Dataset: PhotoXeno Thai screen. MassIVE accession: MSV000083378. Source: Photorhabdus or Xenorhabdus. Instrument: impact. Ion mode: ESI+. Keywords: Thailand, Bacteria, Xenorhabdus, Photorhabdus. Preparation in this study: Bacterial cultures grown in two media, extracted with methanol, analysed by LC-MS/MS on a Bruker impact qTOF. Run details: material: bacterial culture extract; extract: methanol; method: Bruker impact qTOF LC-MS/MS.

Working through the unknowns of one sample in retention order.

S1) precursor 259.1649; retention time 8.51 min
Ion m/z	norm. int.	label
95.048	2208	C6H7O+
95.084	3630	C7H11+
97.064	1862	C6H9O+
105.069	5869	C8H9+
111.043	8759	C6H7O2+
113.059	4603	C6H9O2+
115.053	3046	C9H7+
117.069	10000	C9H9+
125.059	1526	C7H9O2+
129.069	5293	C10H9+
131.085	6048	C10H11+
141.069	2175	C11H9+
143.085	3123	C11H11+
155.085	3836	C12H11+
159.080	6286	C11H11O+
217.122	9528	C14H17O2+ (C3H6 lost)
243.138	4211	C16H19O2+ (CH4 lost)
257.154	1735
ID: Tentative composition C17H23O2+. This spectrum alone may not be enough to confirm it.

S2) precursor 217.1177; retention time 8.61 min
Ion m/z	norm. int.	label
95.049	3826	C6H7O+
103.054	1946	C8H7+
105.033	1744	C7H5O+
105.069	1857	C8H9+
111.042	10000	C6H7O2+
115.053	9331	C9H7+
117.070	7783	C9H9+
121.063	1812	C8H9O+ (C6H8O lost)
128.062	2639
129.070	6221	C10H9+ (C4H8O2 lost)
131.084	8276	C10H11+ (C4H6O2 lost)
141.068	2260	C11H9+ (C3H8O2 lost)
145.101	2795	C11H13+ (C3H4O2 lost)
155.086	4766	C12H11+ (C2H6O2 lost)
159.081	8726	C11H11O+ (C3H6O lost)
165.068	2439	C13H9+ (CH8O2 lost)
191.086	2773
217.120	7720	precursor
ID: Ion C14H17O2+, likely [M+H]+ of C14H16O2; structure open.

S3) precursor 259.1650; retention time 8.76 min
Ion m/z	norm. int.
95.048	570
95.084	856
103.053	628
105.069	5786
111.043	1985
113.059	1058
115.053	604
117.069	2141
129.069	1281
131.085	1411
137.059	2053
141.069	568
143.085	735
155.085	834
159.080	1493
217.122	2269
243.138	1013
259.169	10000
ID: Ranked ion formulas (unconfirmed): C17H23O2+ (97% of fragment height).

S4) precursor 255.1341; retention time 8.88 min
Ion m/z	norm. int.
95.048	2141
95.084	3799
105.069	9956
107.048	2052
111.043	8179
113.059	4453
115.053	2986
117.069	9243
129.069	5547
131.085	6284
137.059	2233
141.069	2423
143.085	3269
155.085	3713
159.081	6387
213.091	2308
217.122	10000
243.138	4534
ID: Ranked ion formulas (unconfirmed): C17H19O2+ (100% of fragment height).

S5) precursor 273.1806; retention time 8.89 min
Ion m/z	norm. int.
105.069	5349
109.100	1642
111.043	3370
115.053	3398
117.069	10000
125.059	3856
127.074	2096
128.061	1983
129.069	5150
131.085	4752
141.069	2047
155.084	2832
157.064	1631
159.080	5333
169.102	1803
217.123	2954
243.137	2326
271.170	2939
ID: Ranked ion formulas (unconfirmed): C18H25O2+ (100% of fragment height).

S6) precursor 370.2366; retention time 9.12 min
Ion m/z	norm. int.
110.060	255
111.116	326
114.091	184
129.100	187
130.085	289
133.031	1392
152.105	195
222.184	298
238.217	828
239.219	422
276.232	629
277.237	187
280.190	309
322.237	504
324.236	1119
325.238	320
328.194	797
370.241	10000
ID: Fragments with one fitting formula: 111.116 C8H15+. Ranked ion formulas (unconfirmed): C20H36NO3S+ (85% of fragment height).

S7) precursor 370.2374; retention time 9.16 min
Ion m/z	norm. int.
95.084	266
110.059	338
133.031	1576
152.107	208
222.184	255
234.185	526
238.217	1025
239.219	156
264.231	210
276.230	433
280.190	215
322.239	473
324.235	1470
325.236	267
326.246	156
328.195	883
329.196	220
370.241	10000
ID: Precursor loses CH2O2 to 324.235. Ranked ion formulas (unconfirmed): C20H36NO3S+ (86% of fragment height). If right, neutral C20H35NO3S, [M+H]+. Under C20H36NO3S+: main product ions: 328.195 C17H30NO3S+, 326.246 C19H36NOS+, 324.235 C19H34NOS+, 276.230 C18H30NO+, 264.231 C17H30NO+, 238.217 C15H28NO+, 222.184 C14H24NO+, 152.107 C9H14NO+, 133.031 C5H9O2S+, 110.059 C6H8NO+, 95.084 C7H11+.

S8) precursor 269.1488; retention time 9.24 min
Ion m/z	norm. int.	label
103.053	1235	C8H7+
105.069	10000	C8H9+
106.072	735
107.048	1937	C7H7O+
109.064	576	C7H9O+
117.069	651	C9H9+
123.043	878	C7H7O2+
129.069	528	C10H9+
131.085	488	C10H11+
135.043	2216	C8H7O2+
137.059	3977	C8H9O2+
152.061	563
165.070	571	C13H9+
167.086	625	C13H11+
213.091	2791	C14H13O2+ (C4H8 lost)
214.094	465
215.106	1219	C14H15O2+ (C4H6 lost)
217.122	558	C14H17O2+ (C4H4 lost)
ID: Tentative composition C18H21O2+.

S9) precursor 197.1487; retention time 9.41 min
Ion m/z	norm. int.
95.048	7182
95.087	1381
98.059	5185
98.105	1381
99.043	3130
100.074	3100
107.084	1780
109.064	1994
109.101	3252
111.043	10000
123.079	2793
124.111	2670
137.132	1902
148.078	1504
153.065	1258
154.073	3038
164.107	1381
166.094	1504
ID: Unknown.

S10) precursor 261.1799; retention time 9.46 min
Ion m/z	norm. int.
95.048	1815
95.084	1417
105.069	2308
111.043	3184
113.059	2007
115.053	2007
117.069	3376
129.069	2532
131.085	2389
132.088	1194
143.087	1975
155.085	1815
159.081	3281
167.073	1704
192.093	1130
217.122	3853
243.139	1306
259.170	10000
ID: Tentative composition C15H26NaO2+. Another ion of the same compound would help confirm this.

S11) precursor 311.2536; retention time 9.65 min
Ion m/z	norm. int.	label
95.049	608	C6H7O+
95.084	1483	C7H11+
96.088	526
97.063	1215	C6H9O+
97.100	491	C7H13+
107.083	724
111.078	677
117.073	491
119.085	432	C9H11+
123.026	537
123.116	456	C9H15+
136.974	456
166.015	467
223.169	853	C14H23O2+ (C5H12O lost)
230.015	467
239.200	10000	C15H27O2+ (C4H8O lost)
240.203	900
265.214	549	C17H29O2+ (C2H6O lost)
ID: Tentative composition C19H35O3+. This scan alone may not settle the call.

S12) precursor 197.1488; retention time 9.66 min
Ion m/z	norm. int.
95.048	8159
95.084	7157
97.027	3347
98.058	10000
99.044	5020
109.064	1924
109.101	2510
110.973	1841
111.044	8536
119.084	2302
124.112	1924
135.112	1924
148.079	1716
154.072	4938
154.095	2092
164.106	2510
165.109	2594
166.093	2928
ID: Not annotated.

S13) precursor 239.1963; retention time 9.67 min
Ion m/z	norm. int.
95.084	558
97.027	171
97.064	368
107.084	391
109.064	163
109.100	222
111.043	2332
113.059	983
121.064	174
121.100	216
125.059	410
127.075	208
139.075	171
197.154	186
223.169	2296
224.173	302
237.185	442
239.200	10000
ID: Ranked ion formulas (unconfirmed): C15H27O2+ (96% of fragment height).

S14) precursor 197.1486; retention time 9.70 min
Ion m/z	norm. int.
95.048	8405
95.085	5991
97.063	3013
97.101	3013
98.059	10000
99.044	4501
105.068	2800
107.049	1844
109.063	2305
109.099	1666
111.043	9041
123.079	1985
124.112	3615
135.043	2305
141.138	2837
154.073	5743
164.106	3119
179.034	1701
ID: Unknown.

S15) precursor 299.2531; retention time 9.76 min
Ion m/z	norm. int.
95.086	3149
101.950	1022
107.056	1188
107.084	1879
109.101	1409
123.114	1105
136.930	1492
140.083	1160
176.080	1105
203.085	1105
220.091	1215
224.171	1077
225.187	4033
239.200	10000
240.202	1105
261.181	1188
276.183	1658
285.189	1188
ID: Tentative composition C18H35O3+. This scan alone may not settle the call.

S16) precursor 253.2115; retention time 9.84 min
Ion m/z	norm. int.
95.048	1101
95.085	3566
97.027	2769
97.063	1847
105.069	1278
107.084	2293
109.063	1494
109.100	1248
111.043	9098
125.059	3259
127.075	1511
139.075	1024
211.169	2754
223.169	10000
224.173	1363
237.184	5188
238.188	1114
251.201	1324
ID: Ranked ion formulas (unconfirmed): C16H29O2+ (93% of fragment height).

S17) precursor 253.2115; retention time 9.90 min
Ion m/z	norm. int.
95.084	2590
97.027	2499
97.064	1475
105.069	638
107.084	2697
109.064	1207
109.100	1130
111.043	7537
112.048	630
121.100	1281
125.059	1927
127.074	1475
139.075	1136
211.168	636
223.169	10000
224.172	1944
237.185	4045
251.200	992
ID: Ranked ion formulas (unconfirmed): C16H29O2+ (92% of fragment height).

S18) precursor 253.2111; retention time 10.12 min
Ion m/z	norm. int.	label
95.084	1915	C7H11+
97.028	1375	C5H5O2+
97.064	1483	C6H9O+
99.042	3469	C5H7O2+
105.069	1911	C8H9+
107.048	2080	C7H7O+
107.085	2278	C8H11+
109.100	1441	C8H13+
111.043	10000	C6H7O2+
113.059	3414	C6H9O2+
121.100	1131	C9H13+
125.060	2181	C7H9O2+
139.075	1387	C8H11O2+
209.153	1694	C13H21O2+ (C3H8 lost)
223.169	3137	C14H23O2+ (C2H6 lost)
237.185	7803	C15H25O2+ (CH4 lost)
238.188	1259
251.200	2012
ID: Ion C16H29O2+, likely [M+H]+ of C16H28O2; structure open.

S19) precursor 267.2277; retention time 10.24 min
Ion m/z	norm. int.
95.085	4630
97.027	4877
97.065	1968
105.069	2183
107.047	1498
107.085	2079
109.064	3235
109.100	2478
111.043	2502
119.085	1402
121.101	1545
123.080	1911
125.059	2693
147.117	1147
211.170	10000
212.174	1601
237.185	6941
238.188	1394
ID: Ranked ion formulas (unconfirmed): C17H31O2+ (93% of fragment height).

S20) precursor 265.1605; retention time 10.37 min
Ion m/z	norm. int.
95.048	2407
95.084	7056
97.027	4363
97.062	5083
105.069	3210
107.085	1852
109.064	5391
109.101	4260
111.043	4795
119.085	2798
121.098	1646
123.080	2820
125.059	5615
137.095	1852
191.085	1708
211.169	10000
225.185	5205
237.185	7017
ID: No confident match or formula.

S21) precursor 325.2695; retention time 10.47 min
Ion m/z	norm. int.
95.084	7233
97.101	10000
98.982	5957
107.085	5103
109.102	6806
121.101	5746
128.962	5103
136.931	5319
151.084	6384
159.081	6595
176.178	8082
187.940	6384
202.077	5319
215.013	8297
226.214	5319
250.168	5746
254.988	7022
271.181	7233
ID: Tentative composition C20H37O3+. Possibly formed in the source. Some main peaks are unassigned, so the spectrum may be mixed.

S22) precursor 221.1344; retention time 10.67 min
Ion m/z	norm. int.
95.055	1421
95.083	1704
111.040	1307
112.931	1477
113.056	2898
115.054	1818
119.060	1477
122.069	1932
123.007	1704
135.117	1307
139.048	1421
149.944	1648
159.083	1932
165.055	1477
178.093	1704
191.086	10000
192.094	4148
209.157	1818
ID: Fragments with one fitting formula: 135.117 C10H15+.

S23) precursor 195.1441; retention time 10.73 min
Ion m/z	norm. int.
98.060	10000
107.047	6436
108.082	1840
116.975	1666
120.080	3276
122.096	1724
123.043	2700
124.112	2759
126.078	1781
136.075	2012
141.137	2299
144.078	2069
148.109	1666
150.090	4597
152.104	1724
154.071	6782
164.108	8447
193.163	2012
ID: Fragments with one fitting formula: 141.137 C8H17N2+.

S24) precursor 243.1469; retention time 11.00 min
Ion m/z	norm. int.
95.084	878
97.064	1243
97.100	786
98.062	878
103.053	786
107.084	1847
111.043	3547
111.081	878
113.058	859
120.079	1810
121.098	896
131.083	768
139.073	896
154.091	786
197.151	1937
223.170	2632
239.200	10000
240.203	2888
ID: Fragments with one fitting formula: 97.100 C7H13+.

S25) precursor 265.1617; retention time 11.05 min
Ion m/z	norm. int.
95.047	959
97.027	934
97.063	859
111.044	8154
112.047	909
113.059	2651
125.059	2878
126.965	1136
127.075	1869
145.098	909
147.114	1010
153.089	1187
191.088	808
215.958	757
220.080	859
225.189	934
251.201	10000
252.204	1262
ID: Unassigned.
